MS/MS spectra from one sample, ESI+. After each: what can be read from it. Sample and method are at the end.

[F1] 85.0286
55.055(1),
56.050(2),
56.965(5),
57.034(26) (C3H5O+ (loss of CO)),
57.053(5),
57.070(1),
58.029(1),
65.039(1),
67.054(2),
68.050(2),
71.952(1),
85.029(100) (precursor)
What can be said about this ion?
C4H5O2+; most likely C4H4O2 as [M+H]+. No structure assigned. Observed at 2.4 min.
Ranked candidates for C4H4O2 [M+H]+: 2(5H)-Furanone, O=C1C=CCO1 0.27 | not listed 0.73

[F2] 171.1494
58.065(29) (C3H8N+),
72.045(10) (C3H6NO+ (loss of C6H13N)),
83.086(2) (C6H11+ (loss of C3H8N2O)),
89.071(22) (C3H9N2O+ (loss of C6H10)),
96.081(5) (C6H10N+ (loss of C3H9NO)),
111.092(3) (C6H11N2+ (loss of C3H8O)),
113.108(3) (C6H13N2+ (loss of C3H6O)),
114.971(3),
126.092(3) (C7H12NO+ (loss of C2H7N)),
128.987(4),
130.982(3),
143.003(5),
144.998(7),
153.139(4) (C9H17N2+ (loss of H2O)),
154.123(7) (C9H16NO+ (loss of NH3)),
155.002(3),
157.018(50),
171.149(100) (precursor)
Which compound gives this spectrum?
C9H19N2O+; most likely C9H18N2O as [M+H]+. No structure assigned. Observed at 2.5 min.

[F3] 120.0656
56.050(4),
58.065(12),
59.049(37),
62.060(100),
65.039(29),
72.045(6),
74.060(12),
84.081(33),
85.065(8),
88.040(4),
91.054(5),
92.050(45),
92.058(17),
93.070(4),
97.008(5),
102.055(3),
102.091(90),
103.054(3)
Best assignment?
Mass differences fit CH2O2 to 74.060. Low-mass fragments fit 74.060 C3H8NO+, 72.045 C3H6NO+, 62.060 C2H8NO+, 59.049 C3H7O+, 58.065 C3H8N+. Formula: undetermined. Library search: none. Observed at 2.5 min.

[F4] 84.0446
53.003(1),
56.050(34) (C3H6N+ (loss of CO)),
67.055(1),
69.057(1),
84.045(100) (precursor)
What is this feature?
Best ion formula, uncertain: C4H6NO+. Observed at 2.4 min.

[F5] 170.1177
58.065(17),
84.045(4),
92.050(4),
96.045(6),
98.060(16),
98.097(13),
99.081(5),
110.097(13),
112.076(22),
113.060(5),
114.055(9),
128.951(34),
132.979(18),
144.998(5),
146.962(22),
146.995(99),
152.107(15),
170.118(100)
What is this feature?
Composition C9H16NO2+; not identified further. Observed at 2.5 min.

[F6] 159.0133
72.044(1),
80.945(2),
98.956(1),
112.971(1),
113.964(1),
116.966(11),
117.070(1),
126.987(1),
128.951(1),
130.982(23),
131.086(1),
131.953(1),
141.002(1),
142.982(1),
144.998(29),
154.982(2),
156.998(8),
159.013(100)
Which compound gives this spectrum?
Mass differences fit C2H4 to 130.982, C3H6 to 116.966. Formula: undetermined. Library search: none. Observed at 2.5 min.

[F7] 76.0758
53.003(4),
56.050(2),
58.029(3),
58.065(81) (C3H8N+ (loss of H2O)),
59.037(33),
59.049(100) (C3H7O+ (loss of NH3)),
60.045(1),
76.076(77) (precursor)
What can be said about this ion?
C3H10NO+; most likely C3H9NO as [M+H]+. No structure assigned. Class: Organonitrogen compounds. Observed at 2.4 min.
Ranked candidates for C3H9NO [M+H]+: Alaninol, CC(N)CO 0.19 | 3-Amino-1-propanol, NCCCO 0.06 | 1-Amino-2-propanol, CC(O)CN 0.04 | not listed 0.71

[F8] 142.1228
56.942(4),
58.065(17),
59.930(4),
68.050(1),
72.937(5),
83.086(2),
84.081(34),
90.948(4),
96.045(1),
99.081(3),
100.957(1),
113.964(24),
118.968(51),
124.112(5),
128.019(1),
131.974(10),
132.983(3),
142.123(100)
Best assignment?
Best ion formula, uncertain: C8H16NO+. Observed at 2.5 min.

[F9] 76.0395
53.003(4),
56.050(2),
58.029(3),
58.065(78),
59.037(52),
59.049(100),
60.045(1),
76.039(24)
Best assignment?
Composition C2H6NO2+; not identified further. Much of the strong signal is not assigned to this ion. Observed at 2.5 min.

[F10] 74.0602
56.050(80) (C3H6N+ (loss of H2O)),
57.034(24) (C3H5O+ (loss of NH3)),
74.060(100) (precursor)
What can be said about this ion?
Best ion formula, uncertain: C3H8NO+. Observed at 2.4 min.
Ranked candidates for C3H7NO [M+H]+: 2-aminoprop-2-en-1-ol, C=C(N)CO 0.15 | N-Methylacetamide, CNC(C)=O 0.11 | Propanamide, CCC(N)=O 0.09 | 3-aminoprop-2-en-1-ol, NC=CCO 0.08 | Aminoacetone, CC(=O)CN 0.07 | not listed 0.50

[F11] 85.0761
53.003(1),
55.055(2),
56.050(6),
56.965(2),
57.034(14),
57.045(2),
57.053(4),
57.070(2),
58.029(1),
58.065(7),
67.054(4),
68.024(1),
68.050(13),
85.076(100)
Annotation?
Composition C4H9N2+; not identified further. This scan alone may not settle the call. Observed at 2.5 min.

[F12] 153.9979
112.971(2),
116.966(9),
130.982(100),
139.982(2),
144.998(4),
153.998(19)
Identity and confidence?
Reads as inorganic or metal-containing ion. Observed at 2.5 min.

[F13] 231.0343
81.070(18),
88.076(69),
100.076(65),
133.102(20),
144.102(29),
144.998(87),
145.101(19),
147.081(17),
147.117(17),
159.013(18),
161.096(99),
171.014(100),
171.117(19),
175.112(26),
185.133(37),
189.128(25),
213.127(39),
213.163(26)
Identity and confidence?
Mass differences fit C2H4O2 to 171.014. Low-mass fragments fit 81.070 C6H9+. Formula: undetermined. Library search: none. Observed at 2.5 min.

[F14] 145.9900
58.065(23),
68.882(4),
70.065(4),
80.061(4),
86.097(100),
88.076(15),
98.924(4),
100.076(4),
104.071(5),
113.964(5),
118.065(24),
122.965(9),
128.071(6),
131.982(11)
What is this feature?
Formula: undetermined. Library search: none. Observed at 2.5 min.

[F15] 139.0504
69.034(8) (C4H5O+ (loss of C2H2N2O)),
69.070(1),
79.054(1),
81.070(1),
83.049(3),
93.045(3),
93.070(4),
95.060(3),
95.086(2),
97.065(5),
111.044(1),
111.055(1),
111.081(2),
121.040(100) (C6H5N2O+ (loss of H2O)),
121.065(2),
121.077(2),
121.101(3),
139.051(26) (precursor)
What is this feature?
[M+H]+ of C6H6N2O2; best candidate, uncertain: Urocanic acid, O=C(O)C=Cc1cnc[nH]1. Observed at 2.4 min.
Ranked candidates for C6H6N2O2 [M+H]+: Urocanic acid, O=C(O)C=Cc1cnc[nH]1 0.64 | not listed 0.36

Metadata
MS platform: Q Exactive HF
Sample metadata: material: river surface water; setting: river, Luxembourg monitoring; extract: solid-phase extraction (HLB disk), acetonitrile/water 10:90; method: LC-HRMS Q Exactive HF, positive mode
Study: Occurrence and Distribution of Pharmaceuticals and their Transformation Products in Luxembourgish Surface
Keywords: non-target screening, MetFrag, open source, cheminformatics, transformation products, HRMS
